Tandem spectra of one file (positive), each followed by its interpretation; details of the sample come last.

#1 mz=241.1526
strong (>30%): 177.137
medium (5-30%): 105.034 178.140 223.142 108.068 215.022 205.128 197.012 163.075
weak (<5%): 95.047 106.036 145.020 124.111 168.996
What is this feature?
Neutral losses: CH2O2 + H2O to 177.137. Formula candidates: C12H21N2O3+ 0.64. Top candidate: [M+H]+ of C12H20N2O3. Assuming C12H21N2O3+: peaks explained: 223.142 C12H19N2O2+, 163.075 C10H11O2+, 105.034 C7H5O+, 95.047 C6H7O+. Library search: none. Retention 126 s.

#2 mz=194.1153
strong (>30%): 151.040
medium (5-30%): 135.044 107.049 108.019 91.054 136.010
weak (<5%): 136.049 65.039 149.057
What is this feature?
The ion is C11H16NO2+. Some main peaks are unassigned, so the spectrum may be mixed. Retention 139 s.

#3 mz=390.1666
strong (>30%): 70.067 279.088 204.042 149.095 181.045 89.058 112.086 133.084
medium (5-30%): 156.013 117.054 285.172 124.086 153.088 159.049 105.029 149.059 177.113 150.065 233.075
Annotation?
Fragments with one fitting formula: 117.054 C5H9O3+, 89.058 C4H9O2+, 70.067 C4H8N+. Commonly read as 89.058 (polyethylene glycol unit), 70.067 (proline immonium), though other structures fit. Formula candidates: C19H24N3O6+ 0.43. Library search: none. Retention 168 s.

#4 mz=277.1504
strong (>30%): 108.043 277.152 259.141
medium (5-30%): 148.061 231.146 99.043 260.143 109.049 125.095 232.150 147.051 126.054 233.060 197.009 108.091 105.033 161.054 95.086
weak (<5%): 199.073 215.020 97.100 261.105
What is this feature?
Neutral losses: H2O to 259.141, CH2O2 to 231.146. Formula candidates: C10H21N4O5+ 0.88. Top candidate: [M+H]+ of C10H20N4O5. Assuming C10H21N4O5+: peaks explained: 259.141 C10H19N4O4+, 231.146 C9H19N4O3+, 199.073 C8H11N2O4+, 148.061 C5H10NO4+, 125.095 C8H13O+, 105.033 C7H5O+, 97.100 C7H13+, 95.086 C7H11+. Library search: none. Retention 190 s.

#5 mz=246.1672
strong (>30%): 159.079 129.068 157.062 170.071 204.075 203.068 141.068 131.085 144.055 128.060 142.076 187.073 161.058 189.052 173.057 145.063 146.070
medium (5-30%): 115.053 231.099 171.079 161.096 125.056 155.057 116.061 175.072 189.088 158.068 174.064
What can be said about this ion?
Tentative composition C12H24NO4+. A better scan would help confirm this. Some main peaks are unassigned, so the spectrum may be mixed. Retention 196 s.

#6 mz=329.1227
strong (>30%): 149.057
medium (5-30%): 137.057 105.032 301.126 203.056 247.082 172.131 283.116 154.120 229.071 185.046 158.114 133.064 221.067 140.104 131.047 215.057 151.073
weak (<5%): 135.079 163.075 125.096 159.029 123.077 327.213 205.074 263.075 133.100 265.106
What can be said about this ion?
Tentative composition C15H21O8+. Some main peaks are unassigned, so the spectrum may be mixed. Retention 206 s.

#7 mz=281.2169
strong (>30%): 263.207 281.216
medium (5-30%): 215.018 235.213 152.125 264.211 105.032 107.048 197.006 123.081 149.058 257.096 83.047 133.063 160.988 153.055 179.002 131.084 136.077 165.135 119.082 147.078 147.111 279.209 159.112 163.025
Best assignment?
Neutral losses: H2O to 263.207, CH2O2 to 235.213. No formula scored well. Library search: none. Retention 249 s.

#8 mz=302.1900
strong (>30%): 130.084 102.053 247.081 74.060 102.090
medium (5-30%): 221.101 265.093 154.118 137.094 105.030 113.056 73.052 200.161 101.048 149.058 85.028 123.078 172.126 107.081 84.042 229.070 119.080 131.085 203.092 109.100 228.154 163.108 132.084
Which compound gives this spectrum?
Fragments with one fitting formula: 119.080 C4H11N2O2+, 74.060 C3H8NO+. No formula scored well. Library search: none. Retention 254 s.

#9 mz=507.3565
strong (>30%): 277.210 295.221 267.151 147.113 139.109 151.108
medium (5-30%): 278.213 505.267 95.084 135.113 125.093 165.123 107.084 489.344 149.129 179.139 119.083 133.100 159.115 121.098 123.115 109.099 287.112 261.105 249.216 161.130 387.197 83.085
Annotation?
Neutral losses: H2O to 489.344. Fragments with one fitting formula: 83.085 C6H11+. No formula scored well. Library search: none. Retention 282 s.

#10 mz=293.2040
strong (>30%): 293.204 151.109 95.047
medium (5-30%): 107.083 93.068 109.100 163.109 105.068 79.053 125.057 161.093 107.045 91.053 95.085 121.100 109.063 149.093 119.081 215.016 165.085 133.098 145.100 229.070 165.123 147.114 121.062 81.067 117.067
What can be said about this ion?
Formula candidates: C13H29N2O5+ 0.46. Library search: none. Retention 298 s.

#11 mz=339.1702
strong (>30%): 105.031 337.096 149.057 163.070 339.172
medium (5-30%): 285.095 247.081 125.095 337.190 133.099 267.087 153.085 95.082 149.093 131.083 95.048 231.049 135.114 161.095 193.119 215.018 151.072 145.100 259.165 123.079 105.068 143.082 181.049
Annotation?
Tentative composition C20H23N2O3+. Some main peaks are unassigned, so the spectrum may be mixed. Retention 299 s.

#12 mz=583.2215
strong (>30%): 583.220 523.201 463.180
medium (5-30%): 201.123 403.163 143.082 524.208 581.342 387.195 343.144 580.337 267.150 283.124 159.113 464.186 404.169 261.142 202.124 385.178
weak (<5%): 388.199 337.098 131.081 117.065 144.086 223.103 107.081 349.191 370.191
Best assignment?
Neutral losses: C2H4O2 to 523.201, C6H12O6 to 403.163. No formula scored well. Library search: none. Retention 303 s.

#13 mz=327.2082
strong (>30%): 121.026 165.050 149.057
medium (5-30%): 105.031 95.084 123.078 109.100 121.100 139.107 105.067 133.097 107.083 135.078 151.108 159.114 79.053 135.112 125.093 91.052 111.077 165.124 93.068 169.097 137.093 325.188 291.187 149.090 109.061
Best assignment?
No formula scored well. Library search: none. Retention 308 s.

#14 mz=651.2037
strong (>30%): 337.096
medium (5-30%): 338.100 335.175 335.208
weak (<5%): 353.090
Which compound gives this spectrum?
Formula candidates: C32H36NaO13+ 0.08. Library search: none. Retention 314 s.

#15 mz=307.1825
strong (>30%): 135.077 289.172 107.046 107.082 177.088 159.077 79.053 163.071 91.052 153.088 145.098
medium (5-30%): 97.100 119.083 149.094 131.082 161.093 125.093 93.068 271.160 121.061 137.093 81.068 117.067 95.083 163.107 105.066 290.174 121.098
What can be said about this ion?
Neutral losses: H2O to 289.172, 2 H2O to 271.160. Fragments with one fitting formula: 163.107 C6H15N2O3+, 97.100 C7H13+. No formula scored well. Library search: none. Retention 323 s.

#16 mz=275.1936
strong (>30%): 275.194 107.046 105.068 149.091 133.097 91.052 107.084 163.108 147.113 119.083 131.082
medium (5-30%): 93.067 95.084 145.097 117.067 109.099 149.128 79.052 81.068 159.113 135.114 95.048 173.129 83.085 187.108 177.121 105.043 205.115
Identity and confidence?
Fragments with one fitting formula: 83.085 C6H11+. Formula candidates: C13H27N2O4+ 0.13. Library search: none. Retention 327 s.

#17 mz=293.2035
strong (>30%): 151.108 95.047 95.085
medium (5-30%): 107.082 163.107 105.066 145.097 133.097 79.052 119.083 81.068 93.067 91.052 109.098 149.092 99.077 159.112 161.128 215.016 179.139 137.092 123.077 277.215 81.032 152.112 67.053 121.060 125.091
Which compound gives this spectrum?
No formula scored well. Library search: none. Retention 334 s.

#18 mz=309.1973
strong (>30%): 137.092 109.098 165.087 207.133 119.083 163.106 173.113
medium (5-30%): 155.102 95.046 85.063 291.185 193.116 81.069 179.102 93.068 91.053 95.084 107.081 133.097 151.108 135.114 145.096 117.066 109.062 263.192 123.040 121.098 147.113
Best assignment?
Neutral losses: H2O to 291.185, CH2O2 to 263.192. Fragments with one fitting formula: 163.106 C6H15N2O3+. No formula scored well. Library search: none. Retention 352 s.

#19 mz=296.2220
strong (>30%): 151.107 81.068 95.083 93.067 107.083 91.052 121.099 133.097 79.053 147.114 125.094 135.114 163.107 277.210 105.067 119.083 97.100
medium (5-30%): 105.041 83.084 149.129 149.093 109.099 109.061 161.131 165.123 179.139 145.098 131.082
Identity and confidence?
The ion is C17H30NO3+. Some main peaks are unassigned, so the spectrum may be mixed. Retention 356 s.

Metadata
Species: Homo sapiens
Mass spectrometer: maXis
Preparation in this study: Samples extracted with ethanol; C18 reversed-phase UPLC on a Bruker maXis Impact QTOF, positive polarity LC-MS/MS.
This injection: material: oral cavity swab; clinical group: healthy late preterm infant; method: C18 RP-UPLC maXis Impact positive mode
